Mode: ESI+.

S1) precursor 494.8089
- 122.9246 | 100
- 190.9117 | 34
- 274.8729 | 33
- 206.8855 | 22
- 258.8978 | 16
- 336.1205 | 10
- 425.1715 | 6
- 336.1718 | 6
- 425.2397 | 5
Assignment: Reads as inorganic or metal-containing ion. Confidence 0.80. Observed at 1.8 min.

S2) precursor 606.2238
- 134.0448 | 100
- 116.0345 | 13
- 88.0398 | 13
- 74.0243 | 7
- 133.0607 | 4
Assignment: Ion formula C22H40NO18+; adduct and structure open. A better scan would help confirm this. Confidence 0.92. Observed at 1.8 min.
Peak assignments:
  m/z 74.0243 C2H4NO2+
  m/z 88.0398 C3H6NO2+
  m/z 116.0345 C4H6NO3+
  m/z 134.0448 C4H8NO4+

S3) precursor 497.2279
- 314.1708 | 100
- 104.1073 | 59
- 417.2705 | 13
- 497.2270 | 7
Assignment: Tentative composition C27H33N2O7+. This ion alone may not settle the call. Observed at 1.9 min.

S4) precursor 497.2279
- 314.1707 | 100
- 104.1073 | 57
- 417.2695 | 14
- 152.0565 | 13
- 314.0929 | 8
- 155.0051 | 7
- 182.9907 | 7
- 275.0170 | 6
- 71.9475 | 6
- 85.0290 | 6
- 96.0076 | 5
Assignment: Tentative composition C27H33N2O7+. This ion alone may not settle the call. Observed at 1.9 min.

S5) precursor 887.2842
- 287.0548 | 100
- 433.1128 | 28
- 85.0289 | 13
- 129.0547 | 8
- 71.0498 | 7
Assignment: Tentatively Astrasikokioside I, CC1OC(OCC2OC(Oc3c(-c4ccc(O)cc4)oc4cc(OC5OC(C)C(O)C(O)C5O)cc(O)c4c3=O)C(OC3OC(C)C(O)C(O)C3O)C(O)C2O)C(O)C(O)C1O or a related isomer (C39H50O23, [M+H]+). Likely class: Flavonoids. Confidence 0.53. Observed at 1.9 min.
Peak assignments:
  m/z 71.0498 C4H7O+
  m/z 85.0289 C4H5O2+
  m/z 129.0547 C6H9O3+
  m/z 287.0548 C15H11O6+
  m/z 433.1128 C21H21O10+
Candidates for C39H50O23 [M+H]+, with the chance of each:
  Astrasikokioside I, CC1OC(OCC2OC(Oc3c(-c4ccc(O)cc4)oc4cc(OC5OC(C)C(O)C(O)C5O)cc(O)c4c3=O)C(OC3OC(C)C(O)C(O)C3O)C(O)C2O)C(O)C(O)C1O: 0.27
  Kaempferol 3-isorhamninoside-7-rhamnoside, CC1OC(Oc2cc(O)c3c(=O)c(OC4OC(COC5OC(C)C(OC6OC(C)C(O)C(O)C6O)C(O)C5O)C(O)C(O)C4O)c(-c4ccc(O)cc4)oc3c2)C(O)C(O)C1O: 0.07
  CC1OC(Oc2cc(O)c3c(=O)c(OC4OC(COC5OC(C)C(O)C(O)C5OC5OC(C)C(O)C(O)C5O)C(O)C(O)C4O)c(-c4ccc(O)cc4)oc3c2)C(O)C(O)C1O: 0.04
  none of these: 0.62

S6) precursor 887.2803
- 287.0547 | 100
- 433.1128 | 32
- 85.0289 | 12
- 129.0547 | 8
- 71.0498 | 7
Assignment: Tentatively Astrasikokioside I, CC1OC(OCC2OC(Oc3c(-c4ccc(O)cc4)oc4cc(OC5OC(C)C(O)C(O)C5O)cc(O)c4c3=O)C(OC3OC(C)C(O)C(O)C3O)C(O)C2O)C(O)C(O)C1O or a related isomer (C39H50O23, [M+H]+). Confidence 0.53. Observed at 1.9 min.
Peak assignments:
  m/z 71.0498 C4H7O+
  m/z 85.0289 C4H5O2+
  m/z 129.0547 C6H9O3+
  m/z 287.0547 C15H11O6+
  m/z 433.1128 C21H21O10+
Candidates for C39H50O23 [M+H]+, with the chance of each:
  Astrasikokioside I, CC1OC(OCC2OC(Oc3c(-c4ccc(O)cc4)oc4cc(OC5OC(C)C(O)C(O)C5O)cc(O)c4c3=O)C(OC3OC(C)C(O)C(O)C3O)C(O)C2O)C(O)C(O)C1O: 0.27
  Kaempferol 3-isorhamninoside-7-rhamnoside, CC1OC(Oc2cc(O)c3c(=O)c(OC4OC(COC5OC(C)C(OC6OC(C)C(O)C(O)C6O)C(O)C5O)C(O)C(O)C4O)c(-c4ccc(O)cc4)oc3c2)C(O)C(O)C1O: 0.07
  CC1OC(Oc2cc(O)c3c(=O)c(OC4OC(COC5OC(C)C(O)C(O)C5OC5OC(C)C(O)C(O)C5O)C(O)C(O)C4O)c(-c4ccc(O)cc4)oc3c2)C(O)C(O)C1O: 0.04
  none of these: 0.62

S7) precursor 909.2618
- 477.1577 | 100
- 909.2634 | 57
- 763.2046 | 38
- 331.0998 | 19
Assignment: Tentatively Kaempferol 3-isorhamninoside-7-rhamnoside, CC1OC(Oc2cc(O)c3c(=O)c(OC4OC(COC5OC(C)C(OC6OC(C)C(O)C(O)C6O)C(O)C5O)C(O)C(O)C4O)c(-c4ccc(O)cc4)oc3c2)C(O)C(O)C1O or a related isomer (C39H50O23, [M+Na]+). Likely class: Flavonoids. Confidence 0.52. Observed at 1.9 min.
Peak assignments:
  m/z 331.0998 C12H20NaO9+
  m/z 477.1577 C18H30NaO13+
  m/z 763.2046 C33H40NaO19+
  m/z 909.2634 C39H50NaO23+ precursor
Candidates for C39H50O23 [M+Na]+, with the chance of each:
  Astrasikokioside I, CC1OC(OCC2OC(Oc3c(-c4ccc(O)cc4)oc4cc(OC5OC(C)C(O)C(O)C5O)cc(O)c4c3=O)C(OC3OC(C)C(O)C(O)C3O)C(O)C2O)C(O)C(O)C1O: 0.12
  Kaempferol 3-isorhamninoside-7-rhamnoside, CC1OC(Oc2cc(O)c3c(=O)c(OC4OC(COC5OC(C)C(OC6OC(C)C(O)C(O)C6O)C(O)C5O)C(O)C(O)C4O)c(-c4ccc(O)cc4)oc3c2)C(O)C(O)C1O: 0.04
  none of these: 0.84

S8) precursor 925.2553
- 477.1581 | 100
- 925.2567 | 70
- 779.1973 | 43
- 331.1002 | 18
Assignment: C39H50NaO24+; most likely C39H50O24 as [M+Na]+. No structure assigned. Likely class: Flavonoids. Confidence 0.72. Observed at 1.9 min.
Peak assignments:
  m/z 331.1002 C12H20NaO9+
  m/z 477.1581 C18H30NaO13+
  m/z 779.1973 C33H40NaO20+
  m/z 925.2567 C39H50NaO24+ precursor

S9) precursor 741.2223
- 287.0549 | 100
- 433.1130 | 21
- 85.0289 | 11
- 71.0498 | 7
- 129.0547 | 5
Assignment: Tentatively CC1OC(Oc2c(-c3ccc(O)cc3)oc3cc(OC4OC(CO)C(O)C(O)C4OC4OC(C)C(O)C(O)C4O)cc(O)c3c2=O)C(O)C(O)C1O or a related isomer (C33H40O19, [M+H]+). Likely class: Flavonoids. Confidence 0.53. Observed at 2.0 min.
Peak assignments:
  m/z 71.0498 C4H7O+
  m/z 85.0289 C4H5O2+
  m/z 129.0547 C6H9O3+
  m/z 287.0549 C15H11O6+
  m/z 433.1130 C21H21O10+
Candidates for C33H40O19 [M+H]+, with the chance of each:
  Kaempferol-3-Glucoside-2''-Rhamnoside-7-Rhamnoside, CC1OC(Oc2cc(O)c3c(=O)c(OC4OC(CO)C(O)C(O)C4OC4OC(C)C(O)C(O)C4O)c(-c4ccc(O)cc4)oc3c2)C(O)C(O)C1O: 0.16
  CC1OC(Oc2cc(O)c3c(=O)c(OC4OC(C)C(O)C(O)C4OC4OC(CO)C(O)C(O)C4O)c(-c4ccc(O)cc4)oc3c2)C(O)C(O)C1O: 0.10
  CC1OC(Oc2c(-c3ccc(O)cc3)oc3cc(OC4OC(CO)C(O)C(O)C4OC4OC(C)C(O)C(O)C4O)cc(O)c3c2=O)C(O)C(O)C1O: 0.09
  CC1OC(Oc2cc(O)c3c(=O)c(OC4OC(C)C(OC5OC(CO)C(O)C(O)C5O)C(O)C4O)c(-c4ccc(O)cc4)oc3c2)C(O)C(O)C1O: 0.08
  none of these: 0.57

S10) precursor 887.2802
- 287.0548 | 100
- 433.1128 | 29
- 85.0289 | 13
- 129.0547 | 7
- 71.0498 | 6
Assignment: Tentatively Astrasikokioside I, CC1OC(OCC2OC(Oc3c(-c4ccc(O)cc4)oc4cc(OC5OC(C)C(O)C(O)C5O)cc(O)c4c3=O)C(OC3OC(C)C(O)C(O)C3O)C(O)C2O)C(O)C(O)C1O or a related isomer (C39H50O23, [M+H]+). Confidence 0.53. Observed at 2.0 min.
Peak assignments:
  m/z 71.0498 C4H7O+
  m/z 85.0289 C4H5O2+
  m/z 129.0547 C6H9O3+
  m/z 287.0548 C15H11O6+
  m/z 433.1128 C21H21O10+
Candidates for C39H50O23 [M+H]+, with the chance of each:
  Astrasikokioside I, CC1OC(OCC2OC(Oc3c(-c4ccc(O)cc4)oc4cc(OC5OC(C)C(O)C(O)C5O)cc(O)c4c3=O)C(OC3OC(C)C(O)C(O)C3O)C(O)C2O)C(O)C(O)C1O: 0.27
  Kaempferol 3-isorhamninoside-7-rhamnoside, CC1OC(Oc2cc(O)c3c(=O)c(OC4OC(COC5OC(C)C(OC6OC(C)C(O)C(O)C6O)C(O)C5O)C(O)C(O)C4O)c(-c4ccc(O)cc4)oc3c2)C(O)C(O)C1O: 0.07
  CC1OC(Oc2cc(O)c3c(=O)c(OC4OC(COC5OC(C)C(O)C(O)C5OC5OC(C)C(O)C(O)C5O)C(O)C(O)C4O)c(-c4ccc(O)cc4)oc3c2)C(O)C(O)C1O: 0.04
  none of these: 0.62

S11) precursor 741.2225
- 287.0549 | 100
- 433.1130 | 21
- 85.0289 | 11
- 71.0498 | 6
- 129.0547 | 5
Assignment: Tentatively CC1OC(Oc2c(-c3ccc(O)cc3)oc3cc(OC4OC(CO)C(O)C(O)C4OC4OC(C)C(O)C(O)C4O)cc(O)c3c2=O)C(O)C(O)C1O or a related isomer (C33H40O19, [M+H]+). Confidence 0.53. Observed at 2.0 min.
Peak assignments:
  m/z 71.0498 C4H7O+
  m/z 85.0289 C4H5O2+
  m/z 129.0547 C6H9O3+
  m/z 287.0549 C15H11O6+
  m/z 433.1130 C21H21O10+
Candidates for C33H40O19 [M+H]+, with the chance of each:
  Kaempferol-3-Glucoside-2''-Rhamnoside-7-Rhamnoside, CC1OC(Oc2cc(O)c3c(=O)c(OC4OC(CO)C(O)C(O)C4OC4OC(C)C(O)C(O)C4O)c(-c4ccc(O)cc4)oc3c2)C(O)C(O)C1O: 0.16
  CC1OC(Oc2cc(O)c3c(=O)c(OC4OC(C)C(O)C(O)C4OC4OC(CO)C(O)C(O)C4O)c(-c4ccc(O)cc4)oc3c2)C(O)C(O)C1O: 0.10
  CC1OC(Oc2c(-c3ccc(O)cc3)oc3cc(OC4OC(CO)C(O)C(O)C4OC4OC(C)C(O)C(O)C4O)cc(O)c3c2=O)C(O)C(O)C1O: 0.09
  CC1OC(Oc2cc(O)c3c(=O)c(OC4OC(C)C(OC5OC(CO)C(O)C(O)C5O)C(O)C4O)c(-c4ccc(O)cc4)oc3c2)C(O)C(O)C1O: 0.08
  none of these: 0.57

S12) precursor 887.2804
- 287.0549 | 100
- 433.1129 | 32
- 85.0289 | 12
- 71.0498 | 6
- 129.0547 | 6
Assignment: Tentatively Astrasikokioside I, CC1OC(OCC2OC(Oc3c(-c4ccc(O)cc4)oc4cc(OC5OC(C)C(O)C(O)C5O)cc(O)c4c3=O)C(OC3OC(C)C(O)C(O)C3O)C(O)C2O)C(O)C(O)C1O or a related isomer (C39H50O23, [M+H]+). Confidence 0.53. Observed at 2.0 min.
Peak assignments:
  m/z 71.0498 C4H7O+
  m/z 85.0289 C4H5O2+
  m/z 129.0547 C6H9O3+
  m/z 287.0549 C15H11O6+
  m/z 433.1129 C21H21O10+
Candidates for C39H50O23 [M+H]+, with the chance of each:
  Astrasikokioside I, CC1OC(OCC2OC(Oc3c(-c4ccc(O)cc4)oc4cc(OC5OC(C)C(O)C(O)C5O)cc(O)c4c3=O)C(OC3OC(C)C(O)C(O)C3O)C(O)C2O)C(O)C(O)C1O: 0.27
  Kaempferol 3-isorhamninoside-7-rhamnoside, CC1OC(Oc2cc(O)c3c(=O)c(OC4OC(COC5OC(C)C(OC6OC(C)C(O)C(O)C6O)C(O)C5O)C(O)C(O)C4O)c(-c4ccc(O)cc4)oc3c2)C(O)C(O)C1O: 0.07
  CC1OC(Oc2cc(O)c3c(=O)c(OC4OC(COC5OC(C)C(O)C(O)C5OC5OC(C)C(O)C(O)C5O)C(O)C(O)C4O)c(-c4ccc(O)cc4)oc3c2)C(O)C(O)C1O: 0.04
  none of these: 0.62

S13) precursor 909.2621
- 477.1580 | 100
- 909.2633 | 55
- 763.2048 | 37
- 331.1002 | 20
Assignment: Tentatively Kaempferol 3-isorhamninoside-7-rhamnoside, CC1OC(Oc2cc(O)c3c(=O)c(OC4OC(COC5OC(C)C(OC6OC(C)C(O)C(O)C6O)C(O)C5O)C(O)C(O)C4O)c(-c4ccc(O)cc4)oc3c2)C(O)C(O)C1O or a related isomer (C39H50O23, [M+Na]+). Confidence 0.52. Observed at 2.0 min.
Peak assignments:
  m/z 331.1002 C12H20NaO9+
  m/z 477.1580 C18H30NaO13+
  m/z 763.2048 C33H40NaO19+
  m/z 909.2633 C39H50NaO23+ precursor
Candidates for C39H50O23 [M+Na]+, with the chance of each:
  Astrasikokioside I, CC1OC(OCC2OC(Oc3c(-c4ccc(O)cc4)oc4cc(OC5OC(C)C(O)C(O)C5O)cc(O)c4c3=O)C(OC3OC(C)C(O)C(O)C3O)C(O)C2O)C(O)C(O)C1O: 0.12
  Kaempferol 3-isorhamninoside-7-rhamnoside, CC1OC(Oc2cc(O)c3c(=O)c(OC4OC(COC5OC(C)C(OC6OC(C)C(O)C(O)C6O)C(O)C5O)C(O)C(O)C4O)c(-c4ccc(O)cc4)oc3c2)C(O)C(O)C1O: 0.04
  none of these: 0.84

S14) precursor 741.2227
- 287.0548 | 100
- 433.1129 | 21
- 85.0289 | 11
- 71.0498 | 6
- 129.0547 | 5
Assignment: Tentatively CC1OC(Oc2c(-c3ccc(O)cc3)oc3cc(OC4OC(CO)C(O)C(O)C4OC4OC(C)C(O)C(O)C4O)cc(O)c3c2=O)C(O)C(O)C1O or a related isomer (C33H40O19, [M+H]+). Confidence 0.53. Observed at 2.0 min.
Peak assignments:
  m/z 71.0498 C4H7O+
  m/z 85.0289 C4H5O2+
  m/z 129.0547 C6H9O3+
  m/z 287.0548 C15H11O6+
  m/z 433.1129 C21H21O10+
Candidates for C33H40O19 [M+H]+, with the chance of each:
  Kaempferol-3-Glucoside-2''-Rhamnoside-7-Rhamnoside, CC1OC(Oc2cc(O)c3c(=O)c(OC4OC(CO)C(O)C(O)C4OC4OC(C)C(O)C(O)C4O)c(-c4ccc(O)cc4)oc3c2)C(O)C(O)C1O: 0.16
  CC1OC(Oc2cc(O)c3c(=O)c(OC4OC(C)C(O)C(O)C4OC4OC(CO)C(O)C(O)C4O)c(-c4ccc(O)cc4)oc3c2)C(O)C(O)C1O: 0.10
  CC1OC(Oc2c(-c3ccc(O)cc3)oc3cc(OC4OC(CO)C(O)C(O)C4OC4OC(C)C(O)C(O)C4O)cc(O)c3c2=O)C(O)C(O)C1O: 0.09
  CC1OC(Oc2cc(O)c3c(=O)c(OC4OC(C)C(OC5OC(CO)C(O)C(O)C5O)C(O)C4O)c(-c4ccc(O)cc4)oc3c2)C(O)C(O)C1O: 0.08
  none of these: 0.57

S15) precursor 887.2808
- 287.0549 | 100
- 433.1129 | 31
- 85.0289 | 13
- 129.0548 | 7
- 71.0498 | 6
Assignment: Tentatively Astrasikokioside I, CC1OC(OCC2OC(Oc3c(-c4ccc(O)cc4)oc4cc(OC5OC(C)C(O)C(O)C5O)cc(O)c4c3=O)C(OC3OC(C)C(O)C(O)C3O)C(O)C2O)C(O)C(O)C1O or a related isomer (C39H50O23, [M+H]+). Confidence 0.53. Observed at 2.0 min.
Peak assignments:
  m/z 71.0498 C4H7O+
  m/z 85.0289 C4H5O2+
  m/z 129.0548 C6H9O3+
  m/z 287.0549 C15H11O6+
  m/z 433.1129 C21H21O10+
Candidates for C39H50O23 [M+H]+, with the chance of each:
  Astrasikokioside I, CC1OC(OCC2OC(Oc3c(-c4ccc(O)cc4)oc4cc(OC5OC(C)C(O)C(O)C5O)cc(O)c4c3=O)C(OC3OC(C)C(O)C(O)C3O)C(O)C2O)C(O)C(O)C1O: 0.27
  Kaempferol 3-isorhamninoside-7-rhamnoside, CC1OC(Oc2cc(O)c3c(=O)c(OC4OC(COC5OC(C)C(OC6OC(C)C(O)C(O)C6O)C(O)C5O)C(O)C(O)C4O)c(-c4ccc(O)cc4)oc3c2)C(O)C(O)C1O: 0.07
  CC1OC(Oc2cc(O)c3c(=O)c(OC4OC(COC5OC(C)C(O)C(O)C5OC5OC(C)C(O)C(O)C5O)C(O)C(O)C4O)c(-c4ccc(O)cc4)oc3c2)C(O)C(O)C1O: 0.04
  none of these: 0.62

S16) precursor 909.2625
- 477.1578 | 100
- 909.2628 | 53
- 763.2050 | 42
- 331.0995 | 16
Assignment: Tentatively Kaempferol 3-isorhamninoside-7-rhamnoside, CC1OC(Oc2cc(O)c3c(=O)c(OC4OC(COC5OC(C)C(OC6OC(C)C(O)C(O)C6O)C(O)C5O)C(O)C(O)C4O)c(-c4ccc(O)cc4)oc3c2)C(O)C(O)C1O or a related isomer (C39H50O23, [M+Na]+). Likely class: Flavonoids. Confidence 0.52. Observed at 2.0 min.
Peak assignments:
  m/z 331.0995 C12H20NaO9+
  m/z 477.1578 C18H30NaO13+
  m/z 763.2050 C33H40NaO19+
  m/z 909.2628 C39H50NaO23+ precursor
Candidates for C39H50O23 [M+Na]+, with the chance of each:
  Astrasikokioside I, CC1OC(OCC2OC(Oc3c(-c4ccc(O)cc4)oc4cc(OC5OC(C)C(O)C(O)C5O)cc(O)c4c3=O)C(OC3OC(C)C(O)C(O)C3O)C(O)C2O)C(O)C(O)C1O: 0.12
  Kaempferol 3-isorhamninoside-7-rhamnoside, CC1OC(Oc2cc(O)c3c(=O)c(OC4OC(COC5OC(C)C(OC6OC(C)C(O)C(O)C6O)C(O)C5O)C(O)C(O)C4O)c(-c4ccc(O)cc4)oc3c2)C(O)C(O)C1O: 0.04
  none of these: 0.84

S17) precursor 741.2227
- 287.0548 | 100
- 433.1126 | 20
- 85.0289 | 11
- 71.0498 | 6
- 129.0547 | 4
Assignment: Tentatively CC1OC(Oc2c(-c3ccc(O)cc3)oc3cc(OC4OC(CO)C(O)C(O)C4OC4OC(C)C(O)C(O)C4O)cc(O)c3c2=O)C(O)C(O)C1O or a related isomer (C33H40O19, [M+H]+). Confidence 0.53. Observed at 2.0 min.
Peak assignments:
  m/z 71.0498 C4H7O+
  m/z 85.0289 C4H5O2+
  m/z 129.0547 C6H9O3+
  m/z 287.0548 C15H11O6+
  m/z 433.1126 C21H21O10+
Candidates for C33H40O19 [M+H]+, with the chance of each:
  Kaempferol-3-Glucoside-2''-Rhamnoside-7-Rhamnoside, CC1OC(Oc2cc(O)c3c(=O)c(OC4OC(CO)C(O)C(O)C4OC4OC(C)C(O)C(O)C4O)c(-c4ccc(O)cc4)oc3c2)C(O)C(O)C1O: 0.16
  CC1OC(Oc2cc(O)c3c(=O)c(OC4OC(C)C(O)C(O)C4OC4OC(CO)C(O)C(O)C4O)c(-c4ccc(O)cc4)oc3c2)C(O)C(O)C1O: 0.10
  CC1OC(Oc2c(-c3ccc(O)cc3)oc3cc(OC4OC(CO)C(O)C(O)C4OC4OC(C)C(O)C(O)C4O)cc(O)c3c2=O)C(O)C(O)C1O: 0.09
  CC1OC(Oc2cc(O)c3c(=O)c(OC4OC(C)C(OC5OC(CO)C(O)C(O)C5O)C(O)C4O)c(-c4ccc(O)cc4)oc3c2)C(O)C(O)C1O: 0.08
  none of these: 0.57

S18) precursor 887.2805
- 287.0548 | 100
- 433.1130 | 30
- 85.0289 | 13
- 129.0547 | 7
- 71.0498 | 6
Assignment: Tentatively Astrasikokioside I, CC1OC(OCC2OC(Oc3c(-c4ccc(O)cc4)oc4cc(OC5OC(C)C(O)C(O)C5O)cc(O)c4c3=O)C(OC3OC(C)C(O)C(O)C3O)C(O)C2O)C(O)C(O)C1O or a related isomer (C39H50O23, [M+H]+). Confidence 0.53. Observed at 2.0 min.
Peak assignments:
  m/z 71.0498 C4H7O+
  m/z 85.0289 C4H5O2+
  m/z 129.0547 C6H9O3+
  m/z 287.0548 C15H11O6+
  m/z 433.1130 C21H21O10+
Candidates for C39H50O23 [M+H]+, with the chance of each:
  Astrasikokioside I, CC1OC(OCC2OC(Oc3c(-c4ccc(O)cc4)oc4cc(OC5OC(C)C(O)C(O)C5O)cc(O)c4c3=O)C(OC3OC(C)C(O)C(O)C3O)C(O)C2O)C(O)C(O)C1O: 0.27
  Kaempferol 3-isorhamninoside-7-rhamnoside, CC1OC(Oc2cc(O)c3c(=O)c(OC4OC(COC5OC(C)C(OC6OC(C)C(O)C(O)C6O)C(O)C5O)C(O)C(O)C4O)c(-c4ccc(O)cc4)oc3c2)C(O)C(O)C1O: 0.07
  CC1OC(Oc2cc(O)c3c(=O)c(OC4OC(COC5OC(C)C(O)C(O)C5OC5OC(C)C(O)C(O)C5O)C(O)C(O)C4O)c(-c4ccc(O)cc4)oc3c2)C(O)C(O)C1O: 0.04
  none of these: 0.62

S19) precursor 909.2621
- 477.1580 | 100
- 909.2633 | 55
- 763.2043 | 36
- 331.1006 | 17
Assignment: Tentatively Kaempferol 3-isorhamninoside-7-rhamnoside, CC1OC(Oc2cc(O)c3c(=O)c(OC4OC(COC5OC(C)C(OC6OC(C)C(O)C(O)C6O)C(O)C5O)C(O)C(O)C4O)c(-c4ccc(O)cc4)oc3c2)C(O)C(O)C1O or a related isomer (C39H50O23, [M+Na]+). Confidence 0.52. Observed at 2.0 min.
Peak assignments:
  m/z 331.1006 C12H20NaO9+
  m/z 477.1580 C18H30NaO13+
  m/z 763.2043 C33H40NaO19+
  m/z 909.2633 C39H50NaO23+ precursor
Candidates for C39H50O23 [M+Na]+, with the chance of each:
  Astrasikokioside I, CC1OC(OCC2OC(Oc3c(-c4ccc(O)cc4)oc4cc(OC5OC(C)C(O)C(O)C5O)cc(O)c4c3=O)C(OC3OC(C)C(O)C(O)C3O)C(O)C2O)C(O)C(O)C1O: 0.12
  Kaempferol 3-isorhamninoside-7-rhamnoside, CC1OC(Oc2cc(O)c3c(=O)c(OC4OC(COC5OC(C)C(OC6OC(C)C(O)C(O)C6O)C(O)C5O)C(O)C(O)C4O)c(-c4ccc(O)cc4)oc3c2)C(O)C(O)C1O: 0.04
  none of these: 0.84

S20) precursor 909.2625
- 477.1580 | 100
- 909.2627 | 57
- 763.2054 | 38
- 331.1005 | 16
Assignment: Tentatively Kaempferol 3-isorhamninoside-7-rhamnoside, CC1OC(Oc2cc(O)c3c(=O)c(OC4OC(COC5OC(C)C(OC6OC(C)C(O)C(O)C6O)C(O)C5O)C(O)C(O)C4O)c(-c4ccc(O)cc4)oc3c2)C(O)C(O)C1O or a related isomer (C39H50O23, [M+Na]+). Likely class: Flavonoids. Confidence 0.52. Observed at 2.0 min.
Peak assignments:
  m/z 331.1005 C12H20NaO9+
  m/z 477.1580 C18H30NaO13+
  m/z 763.2054 C33H40NaO19+
  m/z 909.2627 C39H50NaO23+ precursor
Candidates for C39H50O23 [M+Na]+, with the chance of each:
  Astrasikokioside I, CC1OC(OCC2OC(Oc3c(-c4ccc(O)cc4)oc4cc(OC5OC(C)C(O)C(O)C5O)cc(O)c4c3=O)C(OC3OC(C)C(O)C(O)C3O)C(O)C2O)C(O)C(O)C1O: 0.12
  Kaempferol 3-isorhamninoside-7-rhamnoside, CC1OC(Oc2cc(O)c3c(=O)c(OC4OC(COC5OC(C)C(OC6OC(C)C(O)C(O)C6O)C(O)C5O)C(O)C(O)C4O)c(-c4ccc(O)cc4)oc3c2)C(O)C(O)C1O: 0.04
  none of these: 0.84

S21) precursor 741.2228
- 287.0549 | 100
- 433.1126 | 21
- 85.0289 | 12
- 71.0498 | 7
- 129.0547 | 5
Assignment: Tentatively CC1OC(Oc2c(-c3ccc(O)cc3)oc3cc(OC4OC(CO)C(O)C(O)C4OC4OC(C)C(O)C(O)C4O)cc(O)c3c2=O)C(O)C(O)C1O or a related isomer (C33H40O19, [M+H]+). Confidence 0.53. Observed at 2.0 min.
Peak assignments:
  m/z 71.0498 C4H7O+
  m/z 85.0289 C4H5O2+
  m/z 129.0547 C6H9O3+
  m/z 287.0549 C15H11O6+
  m/z 433.1126 C21H21O10+
Candidates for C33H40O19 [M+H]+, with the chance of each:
  Kaempferol-3-Glucoside-2''-Rhamnoside-7-Rhamnoside, CC1OC(Oc2cc(O)c3c(=O)c(OC4OC(CO)C(O)C(O)C4OC4OC(C)C(O)C(O)C4O)c(-c4ccc(O)cc4)oc3c2)C(O)C(O)C1O: 0.16
  CC1OC(Oc2cc(O)c3c(=O)c(OC4OC(C)C(O)C(O)C4OC4OC(CO)C(O)C(O)C4O)c(-c4ccc(O)cc4)oc3c2)C(O)C(O)C1O: 0.10
  CC1OC(Oc2c(-c3ccc(O)cc3)oc3cc(OC4OC(CO)C(O)C(O)C4OC4OC(C)C(O)C(O)C4O)cc(O)c3c2=O)C(O)C(O)C1O: 0.09
  CC1OC(Oc2cc(O)c3c(=O)c(OC4OC(C)C(OC5OC(CO)C(O)C(O)C5O)C(O)C4O)c(-c4ccc(O)cc4)oc3c2)C(O)C(O)C1O: 0.08
  none of these: 0.57

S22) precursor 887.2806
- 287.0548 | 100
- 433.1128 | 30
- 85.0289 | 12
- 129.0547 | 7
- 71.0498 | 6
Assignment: Tentatively Astrasikokioside I, CC1OC(OCC2OC(Oc3c(-c4ccc(O)cc4)oc4cc(OC5OC(C)C(O)C(O)C5O)cc(O)c4c3=O)C(OC3OC(C)C(O)C(O)C3O)C(O)C2O)C(O)C(O)C1O or a related isomer (C39H50O23, [M+H]+). Likely class: Flavonoids. Confidence 0.53. Observed at 2.0 min.
Peak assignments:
  m/z 71.0498 C4H7O+
  m/z 85.0289 C4H5O2+
  m/z 129.0547 C6H9O3+
  m/z 287.0548 C15H11O6+
  m/z 433.1128 C21H21O10+
Candidates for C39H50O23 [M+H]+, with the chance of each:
  Astrasikokioside I, CC1OC(OCC2OC(Oc3c(-c4ccc(O)cc4)oc4cc(OC5OC(C)C(O)C(O)C5O)cc(O)c4c3=O)C(OC3OC(C)C(O)C(O)C3O)C(O)C2O)C(O)C(O)C1O: 0.27
  Kaempferol 3-isorhamninoside-7-rhamnoside, CC1OC(Oc2cc(O)c3c(=O)c(OC4OC(COC5OC(C)C(OC6OC(C)C(O)C(O)C6O)C(O)C5O)C(O)C(O)C4O)c(-c4ccc(O)cc4)oc3c2)C(O)C(O)C1O: 0.07
  CC1OC(Oc2cc(O)c3c(=O)c(OC4OC(COC5OC(C)C(O)C(O)C5OC5OC(C)C(O)C(O)C5O)C(O)C(O)C4O)c(-c4ccc(O)cc4)oc3c2)C(O)C(O)C1O: 0.04
  none of these: 0.62

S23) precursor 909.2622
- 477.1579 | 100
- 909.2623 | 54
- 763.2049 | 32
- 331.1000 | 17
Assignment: Tentatively Kaempferol 3-isorhamninoside-7-rhamnoside, CC1OC(Oc2cc(O)c3c(=O)c(OC4OC(COC5OC(C)C(OC6OC(C)C(O)C(O)C6O)C(O)C5O)C(O)C(O)C4O)c(-c4ccc(O)cc4)oc3c2)C(O)C(O)C1O or a related isomer (C39H50O23, [M+Na]+). Likely class: Flavonoids. Confidence 0.52. Observed at 2.0 min.
Peak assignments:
  m/z 331.1000 C12H20NaO9+
  m/z 477.1579 C18H30NaO13+
  m/z 763.2049 C33H40NaO19+
  m/z 909.2623 C39H50NaO23+ precursor
Candidates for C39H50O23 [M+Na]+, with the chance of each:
  Astrasikokioside I, CC1OC(OCC2OC(Oc3c(-c4ccc(O)cc4)oc4cc(OC5OC(C)C(O)C(O)C5O)cc(O)c4c3=O)C(OC3OC(C)C(O)C(O)C3O)C(O)C2O)C(O)C(O)C1O: 0.12
  Kaempferol 3-isorhamninoside-7-rhamnoside, CC1OC(Oc2cc(O)c3c(=O)c(OC4OC(COC5OC(C)C(OC6OC(C)C(O)C(O)C6O)C(O)C5O)C(O)C(O)C4O)c(-c4ccc(O)cc4)oc3c2)C(O)C(O)C1O: 0.04
  none of these: 0.84

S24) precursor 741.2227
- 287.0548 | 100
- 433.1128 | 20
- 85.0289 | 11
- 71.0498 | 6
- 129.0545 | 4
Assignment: Tentatively CC1OC(Oc2c(-c3ccc(O)cc3)oc3cc(OC4OC(CO)C(O)C(O)C4OC4OC(C)C(O)C(O)C4O)cc(O)c3c2=O)C(O)C(O)C1O or a related isomer (C33H40O19, [M+H]+). Likely class: Flavonoids. Confidence 0.53. Observed at 2.0 min.
Peak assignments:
  m/z 71.0498 C4H7O+
  m/z 85.0289 C4H5O2+
  m/z 129.0545 C6H9O3+
  m/z 287.0548 C15H11O6+
  m/z 433.1128 C21H21O10+
Candidates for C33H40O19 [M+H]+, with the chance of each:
  Kaempferol-3-Glucoside-2''-Rhamnoside-7-Rhamnoside, CC1OC(Oc2cc(O)c3c(=O)c(OC4OC(CO)C(O)C(O)C4OC4OC(C)C(O)C(O)C4O)c(-c4ccc(O)cc4)oc3c2)C(O)C(O)C1O: 0.16
  CC1OC(Oc2cc(O)c3c(=O)c(OC4OC(C)C(O)C(O)C4OC4OC(CO)C(O)C(O)C4O)c(-c4ccc(O)cc4)oc3c2)C(O)C(O)C1O: 0.10
  CC1OC(Oc2c(-c3ccc(O)cc3)oc3cc(OC4OC(CO)C(O)C(O)C4OC4OC(C)C(O)C(O)C4O)cc(O)c3c2=O)C(O)C(O)C1O: 0.09
  CC1OC(Oc2cc(O)c3c(=O)c(OC4OC(C)C(OC5OC(CO)C(O)C(O)C5O)C(O)C4O)c(-c4ccc(O)cc4)oc3c2)C(O)C(O)C1O: 0.08
  none of these: 0.57

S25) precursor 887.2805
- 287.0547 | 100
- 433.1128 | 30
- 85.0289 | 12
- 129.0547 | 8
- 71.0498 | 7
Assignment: Tentatively Astrasikokioside I, CC1OC(OCC2OC(Oc3c(-c4ccc(O)cc4)oc4cc(OC5OC(C)C(O)C(O)C5O)cc(O)c4c3=O)C(OC3OC(C)C(O)C(O)C3O)C(O)C2O)C(O)C(O)C1O or a related isomer (C39H50O23, [M+H]+). Likely class: Flavonoids. Confidence 0.53. Observed at 2.0 min.
Peak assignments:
  m/z 71.0498 C4H7O+
  m/z 85.0289 C4H5O2+
  m/z 129.0547 C6H9O3+
  m/z 287.0547 C15H11O6+
  m/z 433.1128 C21H21O10+
Candidates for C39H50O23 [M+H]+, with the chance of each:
  Astrasikokioside I, CC1OC(OCC2OC(Oc3c(-c4ccc(O)cc4)oc4cc(OC5OC(C)C(O)C(O)C5O)cc(O)c4c3=O)C(OC3OC(C)C(O)C(O)C3O)C(O)C2O)C(O)C(O)C1O: 0.27
  Kaempferol 3-isorhamninoside-7-rhamnoside, CC1OC(Oc2cc(O)c3c(=O)c(OC4OC(COC5OC(C)C(OC6OC(C)C(O)C(O)C6O)C(O)C5O)C(O)C(O)C4O)c(-c4ccc(O)cc4)oc3c2)C(O)C(O)C1O: 0.07
  CC1OC(Oc2cc(O)c3c(=O)c(OC4OC(COC5OC(C)C(O)C(O)C5OC5OC(C)C(O)C(O)C5O)C(O)C(O)C4O)c(-c4ccc(O)cc4)oc3c2)C(O)C(O)C1O: 0.04
  none of these: 0.62

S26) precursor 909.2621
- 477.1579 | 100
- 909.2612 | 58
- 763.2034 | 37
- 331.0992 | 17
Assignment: Tentatively Kaempferol 3-isorhamninoside-7-rhamnoside, CC1OC(Oc2cc(O)c3c(=O)c(OC4OC(COC5OC(C)C(OC6OC(C)C(O)C(O)C6O)C(O)C5O)C(O)C(O)C4O)c(-c4ccc(O)cc4)oc3c2)C(O)C(O)C1O or a related isomer (C39H50O23, [M+Na]+). Likely class: Flavonoids. Confidence 0.52. Observed at 2.1 min.
Peak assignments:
  m/z 331.0992 C12H20NaO9+
  m/z 477.1579 C18H30NaO13+
  m/z 763.2034 C33H40NaO19+
  m/z 909.2612 C39H50NaO23+ precursor
Candidates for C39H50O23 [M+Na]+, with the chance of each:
  Astrasikokioside I, CC1OC(OCC2OC(Oc3c(-c4ccc(O)cc4)oc4cc(OC5OC(C)C(O)C(O)C5O)cc(O)c4c3=O)C(OC3OC(C)C(O)C(O)C3O)C(O)C2O)C(O)C(O)C1O: 0.12
  Kaempferol 3-isorhamninoside-7-rhamnoside, CC1OC(Oc2cc(O)c3c(=O)c(OC4OC(COC5OC(C)C(OC6OC(C)C(O)C(O)C6O)C(O)C5O)C(O)C(O)C4O)c(-c4ccc(O)cc4)oc3c2)C(O)C(O)C1O: 0.04
  none of these: 0.84

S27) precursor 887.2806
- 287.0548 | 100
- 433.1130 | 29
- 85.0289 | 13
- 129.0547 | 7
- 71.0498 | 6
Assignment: Tentatively Astrasikokioside I, CC1OC(OCC2OC(Oc3c(-c4ccc(O)cc4)oc4cc(OC5OC(C)C(O)C(O)C5O)cc(O)c4c3=O)C(OC3OC(C)C(O)C(O)C3O)C(O)C2O)C(O)C(O)C1O or a related isomer (C39H50O23, [M+H]+). Confidence 0.53. Observed at 2.1 min.
Peak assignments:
  m/z 71.0498 C4H7O+
  m/z 85.0289 C4H5O2+
  m/z 129.0547 C6H9O3+
  m/z 287.0548 C15H11O6+
  m/z 433.1130 C21H21O10+
Candidates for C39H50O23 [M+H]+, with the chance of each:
  Astrasikokioside I, CC1OC(OCC2OC(Oc3c(-c4ccc(O)cc4)oc4cc(OC5OC(C)C(O)C(O)C5O)cc(O)c4c3=O)C(OC3OC(C)C(O)C(O)C3O)C(O)C2O)C(O)C(O)C1O: 0.27
  Kaempferol 3-isorhamninoside-7-rhamnoside, CC1OC(Oc2cc(O)c3c(=O)c(OC4OC(COC5OC(C)C(OC6OC(C)C(O)C(O)C6O)C(O)C5O)C(O)C(O)C4O)c(-c4ccc(O)cc4)oc3c2)C(O)C(O)C1O: 0.07
  CC1OC(Oc2cc(O)c3c(=O)c(OC4OC(COC5OC(C)C(O)C(O)C5OC5OC(C)C(O)C(O)C5O)C(O)C(O)C4O)c(-c4ccc(O)cc4)oc3c2)C(O)C(O)C1O: 0.04
  none of these: 0.62

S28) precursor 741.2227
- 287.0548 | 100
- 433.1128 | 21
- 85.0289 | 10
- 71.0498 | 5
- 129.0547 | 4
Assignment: Tentatively CC1OC(Oc2c(-c3ccc(O)cc3)oc3cc(OC4OC(CO)C(O)C(O)C4OC4OC(C)C(O)C(O)C4O)cc(O)c3c2=O)C(O)C(O)C1O or a related isomer (C33H40O19, [M+H]+). Confidence 0.53. Observed at 2.1 min.
Peak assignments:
  m/z 71.0498 C4H7O+
  m/z 85.0289 C4H5O2+
  m/z 129.0547 C6H9O3+
  m/z 287.0548 C15H11O6+
  m/z 433.1128 C21H21O10+
Candidates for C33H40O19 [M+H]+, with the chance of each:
  Kaempferol-3-Glucoside-2''-Rhamnoside-7-Rhamnoside, CC1OC(Oc2cc(O)c3c(=O)c(OC4OC(CO)C(O)C(O)C4OC4OC(C)C(O)C(O)C4O)c(-c4ccc(O)cc4)oc3c2)C(O)C(O)C1O: 0.16
  CC1OC(Oc2cc(O)c3c(=O)c(OC4OC(C)C(O)C(O)C4OC4OC(CO)C(O)C(O)C4O)c(-c4ccc(O)cc4)oc3c2)C(O)C(O)C1O: 0.10
  CC1OC(Oc2c(-c3ccc(O)cc3)oc3cc(OC4OC(CO)C(O)C(O)C4OC4OC(C)C(O)C(O)C4O)cc(O)c3c2=O)C(O)C(O)C1O: 0.09
  CC1OC(Oc2cc(O)c3c(=O)c(OC4OC(C)C(OC5OC(CO)C(O)C(O)C5O)C(O)C4O)c(-c4ccc(O)cc4)oc3c2)C(O)C(O)C1O: 0.08
  none of these: 0.57

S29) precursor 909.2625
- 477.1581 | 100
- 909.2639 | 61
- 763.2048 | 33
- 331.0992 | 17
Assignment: Tentatively Kaempferol 3-isorhamninoside-7-rhamnoside, CC1OC(Oc2cc(O)c3c(=O)c(OC4OC(COC5OC(C)C(OC6OC(C)C(O)C(O)C6O)C(O)C5O)C(O)C(O)C4O)c(-c4ccc(O)cc4)oc3c2)C(O)C(O)C1O or a related isomer (C39H50O23, [M+Na]+). Likely class: Flavonoids. Confidence 0.52. Observed at 2.1 min.
Peak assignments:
  m/z 331.0992 C12H20NaO9+
  m/z 477.1581 C18H30NaO13+
  m/z 763.2048 C33H40NaO19+
  m/z 909.2639 C39H50NaO23+ precursor
Candidates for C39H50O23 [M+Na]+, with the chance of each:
  Astrasikokioside I, CC1OC(OCC2OC(Oc3c(-c4ccc(O)cc4)oc4cc(OC5OC(C)C(O)C(O)C5O)cc(O)c4c3=O)C(OC3OC(C)C(O)C(O)C3O)C(O)C2O)C(O)C(O)C1O: 0.12
  Kaempferol 3-isorhamninoside-7-rhamnoside, CC1OC(Oc2cc(O)c3c(=O)c(OC4OC(COC5OC(C)C(OC6OC(C)C(O)C(O)C6O)C(O)C5O)C(O)C(O)C4O)c(-c4ccc(O)cc4)oc3c2)C(O)C(O)C1O: 0.04
  none of these: 0.84

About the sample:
Species: Sesbania emerus
MS platform: Orbitrap Fusion
Sample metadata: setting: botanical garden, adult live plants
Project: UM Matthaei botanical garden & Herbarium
